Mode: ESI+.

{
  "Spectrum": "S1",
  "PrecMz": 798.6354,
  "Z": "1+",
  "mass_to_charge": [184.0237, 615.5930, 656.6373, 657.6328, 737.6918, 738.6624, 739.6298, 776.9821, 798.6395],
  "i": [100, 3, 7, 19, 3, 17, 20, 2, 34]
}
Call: Tentative composition C46H89NO7P+. A better scan would help confirm this. Observed at 22.3 min.

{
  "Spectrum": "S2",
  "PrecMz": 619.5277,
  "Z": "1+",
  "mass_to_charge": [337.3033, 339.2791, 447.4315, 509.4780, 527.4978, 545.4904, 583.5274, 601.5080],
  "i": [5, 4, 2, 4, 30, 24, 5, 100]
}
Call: Tentative composition C39H71O5+. A better scan would help confirm this. Observed at 22.4 min.

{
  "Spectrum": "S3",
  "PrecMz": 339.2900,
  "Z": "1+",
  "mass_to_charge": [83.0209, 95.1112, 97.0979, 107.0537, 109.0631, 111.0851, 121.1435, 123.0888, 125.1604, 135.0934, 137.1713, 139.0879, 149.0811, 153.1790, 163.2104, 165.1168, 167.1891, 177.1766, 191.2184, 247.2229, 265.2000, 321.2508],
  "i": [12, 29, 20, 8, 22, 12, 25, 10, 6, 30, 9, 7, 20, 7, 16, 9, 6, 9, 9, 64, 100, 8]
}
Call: Tentative composition C21H39O3+. A better scan would help confirm this. Some main peaks are unassigned, so the spectrum may be mixed. Observed at 22.4 min.

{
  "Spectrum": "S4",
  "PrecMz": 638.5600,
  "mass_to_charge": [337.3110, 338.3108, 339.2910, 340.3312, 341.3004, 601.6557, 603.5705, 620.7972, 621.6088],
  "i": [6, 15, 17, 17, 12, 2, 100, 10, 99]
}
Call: Tentative composition C39H74NO5+. What was isolated is the M+2 isotope of that ion. Observed at 22.4 min.

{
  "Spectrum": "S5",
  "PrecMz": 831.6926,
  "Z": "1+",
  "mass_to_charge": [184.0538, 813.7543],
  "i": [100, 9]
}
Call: Tentative composition C47H96N2O7P+. A better scan would help confirm this. Observed at 22.5 min.

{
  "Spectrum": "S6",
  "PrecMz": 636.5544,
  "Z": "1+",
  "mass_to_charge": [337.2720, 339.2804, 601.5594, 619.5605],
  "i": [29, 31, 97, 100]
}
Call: Ion formula C39H74NO5+; adduct and structure open. A better scan would help confirm this. Some main peaks are unassigned, so the spectrum may be mixed. Observed at 22.5 min.

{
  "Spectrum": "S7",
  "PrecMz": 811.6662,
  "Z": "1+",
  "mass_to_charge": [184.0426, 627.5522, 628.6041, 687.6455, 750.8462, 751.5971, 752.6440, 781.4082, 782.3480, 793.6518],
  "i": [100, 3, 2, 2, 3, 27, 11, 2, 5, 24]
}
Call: C47H92N2O6P+; most likely C47H91N2O6P as [M+H]+. No structure assigned. A better scan would help confirm this. Observed at 22.5 min.
Peaks: 751.5971 C45H84O6P+

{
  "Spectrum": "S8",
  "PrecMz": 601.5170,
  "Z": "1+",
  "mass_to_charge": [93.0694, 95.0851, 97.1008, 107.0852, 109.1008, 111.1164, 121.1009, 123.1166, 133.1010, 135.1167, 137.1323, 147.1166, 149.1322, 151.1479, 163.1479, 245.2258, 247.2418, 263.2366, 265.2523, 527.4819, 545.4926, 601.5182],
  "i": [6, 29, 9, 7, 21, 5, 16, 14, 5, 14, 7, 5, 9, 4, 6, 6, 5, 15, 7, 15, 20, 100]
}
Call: Tentative composition C39H69O4+. Observed at 22.6 min.
Peaks: 93.0694 C7H9+; 95.0851 C7H11+; 97.1008 C7H13+; 107.0852 C8H11+; 109.1008 C8H13+; 111.1164 C8H15+; 121.1009 C9H13+; 123.1166 C9H15+; 133.1010 C10H13+; 135.1167 C10H15+; 137.1323 C10H17+; 147.1166 C11H15+; 149.1322 C11H17+; 151.1479 C11H19+; 163.1479 C12H19+; 245.2258 C18H29+; 247.2418 C18H31+; 263.2366 C18H31O+; 265.2523 C18H33O+; 527.4819 C36H63O2+; 545.4926 C36H65O3+; 601.5182 C39H69O4+ (precursor)

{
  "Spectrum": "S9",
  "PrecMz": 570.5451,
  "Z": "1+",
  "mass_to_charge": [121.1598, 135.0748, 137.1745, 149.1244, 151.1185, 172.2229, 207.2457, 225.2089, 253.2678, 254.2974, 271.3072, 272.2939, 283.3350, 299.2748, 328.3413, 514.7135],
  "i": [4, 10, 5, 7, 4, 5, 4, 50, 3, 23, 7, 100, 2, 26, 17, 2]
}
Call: Tentative composition C35H72NO4+. A better scan would help confirm this. Observed at 22.6 min.
Peaks: 272.2939 C17H38NO+

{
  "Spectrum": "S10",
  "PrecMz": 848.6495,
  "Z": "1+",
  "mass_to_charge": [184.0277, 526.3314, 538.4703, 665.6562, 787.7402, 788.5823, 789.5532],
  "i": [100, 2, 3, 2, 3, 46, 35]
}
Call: Tentative composition C50H91NO7P+. A better scan would help confirm this. Observed at 22.6 min.
Peaks: 184.0277 C8H9O3P+•

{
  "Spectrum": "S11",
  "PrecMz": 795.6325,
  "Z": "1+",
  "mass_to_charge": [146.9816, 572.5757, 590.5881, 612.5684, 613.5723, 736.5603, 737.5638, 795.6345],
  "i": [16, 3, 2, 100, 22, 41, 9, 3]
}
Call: C44H89N2NaO6P+; most likely C44H89N2O6P as [M+Na]+. No structure assigned. Observed at 22.6 min.
Peaks: 146.9816 C2H5NaO4P+; 736.5603 C41H80NNaO6P+; 795.6345 C44H89N2NaO6P+ (precursor)

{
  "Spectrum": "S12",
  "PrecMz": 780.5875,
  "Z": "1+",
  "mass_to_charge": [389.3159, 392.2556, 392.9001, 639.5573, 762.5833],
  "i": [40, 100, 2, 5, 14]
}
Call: Tentatively the lipid PE 40:3 (C45H84NO8P, [M+H-H2O]+). A better scan would help confirm this. Observed at 22.7 min.
Peaks: 389.3159 C22H46O3P+; 392.2556 C19H39NO5P+

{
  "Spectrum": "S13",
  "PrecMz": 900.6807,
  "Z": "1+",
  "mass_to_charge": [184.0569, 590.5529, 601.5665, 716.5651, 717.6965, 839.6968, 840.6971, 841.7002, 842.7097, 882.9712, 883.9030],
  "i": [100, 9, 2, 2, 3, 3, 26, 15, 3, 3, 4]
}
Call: Tentative composition C54H95NO7P+. A better scan would help confirm this. Observed at 22.7 min.

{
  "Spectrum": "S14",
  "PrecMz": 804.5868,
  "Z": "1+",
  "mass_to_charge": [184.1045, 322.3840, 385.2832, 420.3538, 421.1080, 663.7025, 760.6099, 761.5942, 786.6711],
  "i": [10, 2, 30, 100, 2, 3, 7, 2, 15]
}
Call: Ion formula C47H83NO7P+; adduct and structure open. A better scan would help confirm this. Observed at 22.7 min.

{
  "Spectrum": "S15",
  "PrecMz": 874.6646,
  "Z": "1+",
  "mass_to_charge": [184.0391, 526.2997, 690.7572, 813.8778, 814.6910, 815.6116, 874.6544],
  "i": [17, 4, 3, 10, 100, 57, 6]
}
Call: Tentative composition C52H93NO7P+. A better scan would help confirm this. Observed at 22.8 min.

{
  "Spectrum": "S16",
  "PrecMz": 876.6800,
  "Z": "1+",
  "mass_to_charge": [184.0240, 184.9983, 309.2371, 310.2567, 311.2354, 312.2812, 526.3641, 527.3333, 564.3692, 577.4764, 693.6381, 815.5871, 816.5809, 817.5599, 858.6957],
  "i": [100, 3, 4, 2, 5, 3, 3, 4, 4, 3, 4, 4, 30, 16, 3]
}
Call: Tentative composition C52H95NO7P+. A better scan would help confirm this. Observed at 22.9 min.

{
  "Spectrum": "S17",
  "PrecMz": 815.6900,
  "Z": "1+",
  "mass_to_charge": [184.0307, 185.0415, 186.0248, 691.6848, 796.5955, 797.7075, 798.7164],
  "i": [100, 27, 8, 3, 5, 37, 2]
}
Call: Tentative composition C47H94N2O6P+. What was isolated is the M+2 isotope of that ion. Observed at 22.9 min.

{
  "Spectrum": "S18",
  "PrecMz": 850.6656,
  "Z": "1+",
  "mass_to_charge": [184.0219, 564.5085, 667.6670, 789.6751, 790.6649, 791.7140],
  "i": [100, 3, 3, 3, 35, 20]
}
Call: Ion formula C50H93NO7P+; adduct and structure open. A better scan would help confirm this. Some main peaks are unassigned, so the spectrum may be mixed. Observed at 23.0 min.

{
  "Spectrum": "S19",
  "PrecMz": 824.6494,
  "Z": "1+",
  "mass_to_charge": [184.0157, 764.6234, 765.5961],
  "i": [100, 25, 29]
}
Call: C48H91NO7P+; most likely C48H90NO7P as [M+H]+. No structure assigned. A better scan would help confirm this. Observed at 23.0 min.
Peaks: 184.0157 C7H7NO3P+

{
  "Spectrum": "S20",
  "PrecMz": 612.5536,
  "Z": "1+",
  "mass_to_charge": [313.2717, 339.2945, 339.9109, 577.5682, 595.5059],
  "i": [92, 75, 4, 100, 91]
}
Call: Tentative composition C37H74NO5+. Some main peaks are unassigned, so the spectrum may be mixed. Observed at 23.2 min.

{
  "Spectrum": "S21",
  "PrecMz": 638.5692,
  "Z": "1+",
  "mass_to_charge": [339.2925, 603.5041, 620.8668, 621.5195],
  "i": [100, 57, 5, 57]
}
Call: Tentative composition C39H76NO5+. Some main peaks are unassigned, so the spectrum may be mixed. Observed at 23.3 min.

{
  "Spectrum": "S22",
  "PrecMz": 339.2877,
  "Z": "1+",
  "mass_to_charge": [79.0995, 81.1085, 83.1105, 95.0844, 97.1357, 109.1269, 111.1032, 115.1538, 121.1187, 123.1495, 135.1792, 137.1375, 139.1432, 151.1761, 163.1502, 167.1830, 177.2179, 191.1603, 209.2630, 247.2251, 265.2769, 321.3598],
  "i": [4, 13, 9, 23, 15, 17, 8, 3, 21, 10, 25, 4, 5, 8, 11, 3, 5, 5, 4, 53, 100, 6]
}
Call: Ion formula C21H39O3+; adduct and structure open. A better scan would help confirm this. Some main peaks are unassigned, so the spectrum may be mixed. Observed at 23.4 min.

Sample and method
Sample origin: Homo sapiens
Instrument: LTQ Velos ETD
Study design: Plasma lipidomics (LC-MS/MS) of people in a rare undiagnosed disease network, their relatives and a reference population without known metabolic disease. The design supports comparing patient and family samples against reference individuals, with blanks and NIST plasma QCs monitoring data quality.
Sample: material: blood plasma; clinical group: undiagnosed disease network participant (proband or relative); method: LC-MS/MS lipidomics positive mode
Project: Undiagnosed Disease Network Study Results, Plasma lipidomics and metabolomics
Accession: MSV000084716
